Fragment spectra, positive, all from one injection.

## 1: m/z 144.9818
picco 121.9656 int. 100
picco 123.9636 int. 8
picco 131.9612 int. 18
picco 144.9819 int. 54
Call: Likely inorganic or metal-containing ion. RT 14.3 min.

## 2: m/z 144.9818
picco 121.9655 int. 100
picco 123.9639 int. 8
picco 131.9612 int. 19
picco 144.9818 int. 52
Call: Likely inorganic or metal-containing ion. RT 14.3 min.

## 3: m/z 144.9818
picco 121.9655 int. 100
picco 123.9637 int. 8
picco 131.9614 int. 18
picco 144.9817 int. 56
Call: Likely inorganic or metal-containing ion. RT 14.4 min.

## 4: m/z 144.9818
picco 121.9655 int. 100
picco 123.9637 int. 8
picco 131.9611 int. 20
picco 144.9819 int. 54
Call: Likely inorganic or metal-containing ion. RT 14.3 min.

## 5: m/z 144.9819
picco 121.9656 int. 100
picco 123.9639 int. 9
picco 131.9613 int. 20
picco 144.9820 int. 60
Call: Likely inorganic or metal-containing ion. RT 14.6 min.

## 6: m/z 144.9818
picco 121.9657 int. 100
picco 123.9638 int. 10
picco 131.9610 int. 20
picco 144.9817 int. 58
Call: Likely inorganic or metal-containing ion. RT 14.3 min.

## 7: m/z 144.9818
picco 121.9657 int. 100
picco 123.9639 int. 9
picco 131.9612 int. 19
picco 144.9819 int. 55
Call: Likely inorganic or metal-containing ion. RT 14.5 min.

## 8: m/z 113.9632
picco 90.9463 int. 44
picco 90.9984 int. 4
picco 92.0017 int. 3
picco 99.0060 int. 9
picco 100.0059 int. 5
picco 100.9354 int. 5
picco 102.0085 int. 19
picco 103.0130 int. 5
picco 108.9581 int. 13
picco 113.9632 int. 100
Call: Reads as iron adduct ion (FeC2H4NO+). A better scan would help confirm this. RT 14.6 min.

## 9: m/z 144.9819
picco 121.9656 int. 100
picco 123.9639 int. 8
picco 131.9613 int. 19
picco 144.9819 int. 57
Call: Likely inorganic or metal-containing ion. RT 14.5 min.

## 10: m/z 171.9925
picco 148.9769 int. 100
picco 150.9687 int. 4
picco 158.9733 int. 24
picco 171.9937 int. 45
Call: Likely inorganic or metal-containing ion. RT 14.4 min.

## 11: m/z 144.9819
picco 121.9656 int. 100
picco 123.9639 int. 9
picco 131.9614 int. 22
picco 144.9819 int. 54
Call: Likely inorganic or metal-containing ion. RT 14.6 min.

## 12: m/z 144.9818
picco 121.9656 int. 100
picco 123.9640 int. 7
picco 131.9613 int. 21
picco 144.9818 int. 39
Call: Likely inorganic or metal-containing ion. RT 14.4 min.

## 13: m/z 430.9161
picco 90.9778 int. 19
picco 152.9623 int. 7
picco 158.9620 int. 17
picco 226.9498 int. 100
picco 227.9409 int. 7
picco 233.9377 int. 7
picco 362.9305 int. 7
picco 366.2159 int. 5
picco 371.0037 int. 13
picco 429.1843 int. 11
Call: Likely inorganic or metal-containing ion. RT 14.6 min.

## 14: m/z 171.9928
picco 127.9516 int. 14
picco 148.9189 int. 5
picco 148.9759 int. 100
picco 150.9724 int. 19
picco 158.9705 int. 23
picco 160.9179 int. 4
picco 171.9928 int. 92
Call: Likely inorganic or metal-containing ion. RT 14.4 min.

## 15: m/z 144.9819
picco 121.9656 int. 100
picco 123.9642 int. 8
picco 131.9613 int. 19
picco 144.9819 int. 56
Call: Likely inorganic or metal-containing ion. RT 14.5 min.

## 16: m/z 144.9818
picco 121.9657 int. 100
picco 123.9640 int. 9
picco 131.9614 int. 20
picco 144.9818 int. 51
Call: Likely inorganic or metal-containing ion. RT 14.2 min.

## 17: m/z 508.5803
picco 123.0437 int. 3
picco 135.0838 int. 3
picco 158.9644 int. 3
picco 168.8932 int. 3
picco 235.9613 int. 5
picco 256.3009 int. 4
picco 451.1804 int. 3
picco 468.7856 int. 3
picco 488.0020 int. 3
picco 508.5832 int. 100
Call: Best ion formula, uncertain: C35H74N+. RT 14.3 min.

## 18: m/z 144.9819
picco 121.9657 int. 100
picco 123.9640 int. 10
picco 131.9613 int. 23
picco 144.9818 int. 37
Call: Likely inorganic or metal-containing ion. RT 14.6 min.

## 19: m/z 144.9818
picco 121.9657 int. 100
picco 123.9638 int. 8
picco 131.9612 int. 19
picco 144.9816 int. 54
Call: Likely inorganic or metal-containing ion. RT 14.2 min.

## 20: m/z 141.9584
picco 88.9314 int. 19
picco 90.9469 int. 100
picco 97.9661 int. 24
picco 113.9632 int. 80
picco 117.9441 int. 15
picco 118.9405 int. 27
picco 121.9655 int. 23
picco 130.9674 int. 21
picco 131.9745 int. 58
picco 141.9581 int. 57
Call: Likely inorganic or metal-containing ion. RT 14.7 min.

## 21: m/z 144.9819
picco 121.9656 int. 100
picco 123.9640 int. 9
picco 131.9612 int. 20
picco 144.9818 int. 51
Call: Likely inorganic or metal-containing ion. RT 14.5 min.

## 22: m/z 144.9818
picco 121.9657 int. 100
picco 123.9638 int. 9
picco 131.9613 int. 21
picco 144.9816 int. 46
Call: Likely inorganic or metal-containing ion. RT 14.5 min.

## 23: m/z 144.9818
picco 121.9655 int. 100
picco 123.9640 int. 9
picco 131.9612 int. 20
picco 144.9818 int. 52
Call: Likely inorganic or metal-containing ion. RT 14.4 min.

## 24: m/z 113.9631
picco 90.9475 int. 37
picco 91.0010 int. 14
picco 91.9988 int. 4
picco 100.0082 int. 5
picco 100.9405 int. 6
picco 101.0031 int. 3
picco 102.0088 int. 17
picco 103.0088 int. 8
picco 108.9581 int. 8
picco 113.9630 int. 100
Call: Reads as iron adduct ion (FeC2H4NO+). A better scan would help confirm this. RT 14.7 min.

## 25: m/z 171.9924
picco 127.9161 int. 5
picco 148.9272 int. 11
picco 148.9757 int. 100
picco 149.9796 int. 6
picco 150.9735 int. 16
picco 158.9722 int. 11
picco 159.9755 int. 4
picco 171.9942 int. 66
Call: Likely inorganic or metal-containing ion. RT 14.4 min.

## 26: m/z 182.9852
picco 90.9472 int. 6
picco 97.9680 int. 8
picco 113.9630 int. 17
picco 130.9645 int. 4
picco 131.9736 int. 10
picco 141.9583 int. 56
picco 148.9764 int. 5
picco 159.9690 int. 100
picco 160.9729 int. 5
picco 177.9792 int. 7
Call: Likely inorganic or metal-containing ion. RT 14.7 min.

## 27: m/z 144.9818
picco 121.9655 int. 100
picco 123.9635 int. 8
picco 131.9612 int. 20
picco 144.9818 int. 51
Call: Likely inorganic or metal-containing ion. RT 14.4 min.

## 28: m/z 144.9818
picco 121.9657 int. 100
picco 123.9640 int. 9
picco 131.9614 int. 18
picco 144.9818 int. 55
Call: Likely inorganic or metal-containing ion. RT 14.4 min.

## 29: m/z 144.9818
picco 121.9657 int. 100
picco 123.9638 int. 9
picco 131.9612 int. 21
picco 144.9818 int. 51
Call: Likely inorganic or metal-containing ion. RT 14.4 min.

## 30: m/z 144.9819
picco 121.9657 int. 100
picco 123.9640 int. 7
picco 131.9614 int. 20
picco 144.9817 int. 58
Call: Likely inorganic or metal-containing ion. RT 14.5 min.

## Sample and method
Instrument: maXis 4G
Study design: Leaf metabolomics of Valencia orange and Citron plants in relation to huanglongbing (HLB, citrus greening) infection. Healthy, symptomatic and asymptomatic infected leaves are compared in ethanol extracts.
Run type: blank
Dataset: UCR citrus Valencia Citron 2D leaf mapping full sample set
